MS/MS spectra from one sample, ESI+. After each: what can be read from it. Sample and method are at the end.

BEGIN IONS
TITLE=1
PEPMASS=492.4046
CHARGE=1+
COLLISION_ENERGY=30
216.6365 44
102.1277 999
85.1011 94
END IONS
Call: Best ion formula, uncertain: C30H54NO4+. tR 540 s.
Peak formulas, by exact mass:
  85.1011 C6H13+
  102.1277 C6H16N+

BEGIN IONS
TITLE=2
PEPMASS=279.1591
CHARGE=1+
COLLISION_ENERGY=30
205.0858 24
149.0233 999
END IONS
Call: [M+H]+ of C16H22O4; a weak lead is Dibutyl phthalate, CCCCOC(=O)c1ccccc1C(=O)OCCCC or something close to it. Class: Benzene and substituted derivatives. tR 541 s.
Peak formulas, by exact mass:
  149.0233 C8H5O3+
Chance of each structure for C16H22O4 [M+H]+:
  Dibutyl phthalate, CCCCOC(=O)c1ccccc1C(=O)OCCCC 0.44
  Diisobutyl phthalate, CC(C)COC(=O)c1ccccc1C(=O)OCC(C)C 0.06
  Octyl hydrogen phthalate, CCCCCCCCOC(=O)c1ccccc1C(=O)O 0.05
  something else 0.45

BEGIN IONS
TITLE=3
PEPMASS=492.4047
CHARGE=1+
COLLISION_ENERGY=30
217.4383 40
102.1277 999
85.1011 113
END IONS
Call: Best ion formula, uncertain: C30H54NO4+. tR 543 s.
Peak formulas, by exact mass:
  85.1011 C6H13+
  102.1277 C6H16N+

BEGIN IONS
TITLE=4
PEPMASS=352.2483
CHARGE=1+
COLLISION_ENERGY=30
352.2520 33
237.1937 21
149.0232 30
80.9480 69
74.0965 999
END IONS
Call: Best ion formula, uncertain: C20H34NO4+. tR 546 s.
Peak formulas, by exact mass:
  74.0965 C4H12N+
  352.2520 C20H34NO4+ precursor

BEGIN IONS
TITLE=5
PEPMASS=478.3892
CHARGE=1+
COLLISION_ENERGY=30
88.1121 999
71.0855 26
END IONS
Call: Best ion formula, uncertain: C29H52NO4+. tR 547 s.
Peak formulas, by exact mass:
  88.1121 C5H14N+

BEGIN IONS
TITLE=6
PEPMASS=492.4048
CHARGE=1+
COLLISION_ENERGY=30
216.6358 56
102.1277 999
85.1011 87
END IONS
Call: Best ion formula, uncertain: C30H54NO4+. tR 551 s.
Peak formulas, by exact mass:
  85.1011 C6H13+
  102.1277 C6H16N+

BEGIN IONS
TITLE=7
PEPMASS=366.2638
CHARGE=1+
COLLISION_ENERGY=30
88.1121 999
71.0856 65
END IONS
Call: Best ion formula, uncertain: C21H36NO4+. tR 551 s.
Peak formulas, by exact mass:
  71.0856 C5H11+
  88.1121 C5H14N+

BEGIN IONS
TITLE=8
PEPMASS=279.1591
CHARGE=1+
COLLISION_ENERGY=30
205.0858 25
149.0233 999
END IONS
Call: Likely formula C16H22O4 ([M+H]+, ion C16H23O4+). Class: Benzene and substituted derivatives. tR 552 s.
Peak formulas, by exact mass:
  149.0233 C8H5O3+
Chance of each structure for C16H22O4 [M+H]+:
  Dibutyl phthalate, CCCCOC(=O)c1ccccc1C(=O)OCCCC 0.44
  Diisobutyl phthalate, CC(C)COC(=O)c1ccccc1C(=O)OCC(C)C 0.09
  Octyl hydrogen phthalate, CCCCCCCCOC(=O)c1ccccc1C(=O)O 0.07
  something else 0.40

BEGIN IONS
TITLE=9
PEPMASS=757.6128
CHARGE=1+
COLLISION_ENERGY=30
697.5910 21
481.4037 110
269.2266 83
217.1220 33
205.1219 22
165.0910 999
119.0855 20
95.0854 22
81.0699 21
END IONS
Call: Tentative formulas, best first: C51H81O4+ 0.84. If right, neutral C51H80O4, [M+H]+. Under C51H81O4+: fragments: 481.4037 C33H53O2+, 269.2266 C20H29+, 165.0910 C10H13O2+. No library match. tR 554 s.

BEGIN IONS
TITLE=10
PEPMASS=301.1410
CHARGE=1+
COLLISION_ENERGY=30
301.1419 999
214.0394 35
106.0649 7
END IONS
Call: Composition C16H22NaO4+; not identified further. Another ion of the same compound would help confirm this. tR 555 s.

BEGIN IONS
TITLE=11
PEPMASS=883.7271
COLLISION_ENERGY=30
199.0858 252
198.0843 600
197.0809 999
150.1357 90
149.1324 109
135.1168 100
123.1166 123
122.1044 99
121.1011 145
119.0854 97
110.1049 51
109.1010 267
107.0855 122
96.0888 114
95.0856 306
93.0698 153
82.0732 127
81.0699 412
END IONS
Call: By mass alone: 149.1324 C11H17+, 135.1168 C10H15+, 123.1166 C9H15+, 121.1011 C9H13+, 119.0854 C9H11+, 109.1010 C8H13+, 107.0855 C8H11+, 95.0856 C7H11+, 93.0698 C7H9+, 81.0699 C6H9+. Formula: undetermined. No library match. tR 557 s.

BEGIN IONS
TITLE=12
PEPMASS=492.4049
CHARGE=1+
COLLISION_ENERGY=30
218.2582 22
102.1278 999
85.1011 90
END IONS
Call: Best ion formula, uncertain: C30H54NO4+. This scan alone may not settle the call. tR 563 s.
Peak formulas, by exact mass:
  85.1011 C6H13+

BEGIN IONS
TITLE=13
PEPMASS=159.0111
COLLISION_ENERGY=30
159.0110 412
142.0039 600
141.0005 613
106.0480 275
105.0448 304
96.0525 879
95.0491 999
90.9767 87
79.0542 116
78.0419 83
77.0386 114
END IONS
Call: Benzenesulfonic acid, O=S(=O)(O)c1ccccc1; C6H6O3S, [M+H]+. No standard was run. tR 564 s.

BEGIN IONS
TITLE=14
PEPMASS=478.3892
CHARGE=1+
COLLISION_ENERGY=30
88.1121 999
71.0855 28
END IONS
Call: Best ion formula, uncertain: C29H52NO4+. tR 568 s.
Peak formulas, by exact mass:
  88.1121 C5H14N+

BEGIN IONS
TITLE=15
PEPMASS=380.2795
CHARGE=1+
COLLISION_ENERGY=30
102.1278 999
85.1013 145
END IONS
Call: Best ion formula, uncertain: C22H38NO4+. tR 568 s.
Peak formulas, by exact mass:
  85.1013 C6H13+
  102.1278 C6H16N+

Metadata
Sample origin: Homo sapiens
Instrument: Thermo Q Exactive HF hybrid Orbitrap
Study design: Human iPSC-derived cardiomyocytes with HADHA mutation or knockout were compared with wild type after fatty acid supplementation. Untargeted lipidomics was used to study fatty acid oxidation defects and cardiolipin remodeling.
Genotype: wild type
Method: reversed phase C18, positive mode
Treatment: fatty acid supplementation
Material: iPSC-derived cardiomyocytes
Mass range: lowmz
Time: 12 days
Study: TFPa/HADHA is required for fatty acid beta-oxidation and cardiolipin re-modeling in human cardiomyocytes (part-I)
